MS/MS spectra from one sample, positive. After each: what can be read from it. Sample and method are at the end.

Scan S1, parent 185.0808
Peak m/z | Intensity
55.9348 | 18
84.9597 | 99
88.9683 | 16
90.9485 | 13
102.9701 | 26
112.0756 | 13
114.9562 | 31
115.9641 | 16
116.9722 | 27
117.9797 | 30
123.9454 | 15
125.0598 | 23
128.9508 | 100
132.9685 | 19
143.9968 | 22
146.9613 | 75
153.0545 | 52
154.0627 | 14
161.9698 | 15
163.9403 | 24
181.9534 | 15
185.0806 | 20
Ion formula C9H13O4+; adduct and structure open. This scan alone may not settle the call. Some main peaks are unassigned, so the spectrum may be mixed. Observed at 0.3 min.

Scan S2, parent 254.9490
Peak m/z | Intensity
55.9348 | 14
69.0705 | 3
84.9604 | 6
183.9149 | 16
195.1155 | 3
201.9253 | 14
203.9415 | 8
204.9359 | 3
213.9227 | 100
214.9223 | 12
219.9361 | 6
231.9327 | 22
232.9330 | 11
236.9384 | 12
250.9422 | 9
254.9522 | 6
Likely inorganic or metal-containing ion. (p = 0.80). Observed at 0.4 min.

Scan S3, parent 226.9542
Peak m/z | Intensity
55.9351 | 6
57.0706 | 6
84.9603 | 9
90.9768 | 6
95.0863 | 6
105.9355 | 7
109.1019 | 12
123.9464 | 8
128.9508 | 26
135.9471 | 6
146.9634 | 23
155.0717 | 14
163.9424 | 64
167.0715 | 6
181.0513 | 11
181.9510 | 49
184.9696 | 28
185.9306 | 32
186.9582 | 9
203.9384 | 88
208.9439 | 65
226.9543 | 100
Likely inorganic or metal-containing ion. (p = 0.80). Observed at 0.4 min.

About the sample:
Instrument: Q Exactive
Method: C18 RP-UHPLC, positive mode, Q Exactive
Run type: blank
Study: ONR HumanStudy
Accession: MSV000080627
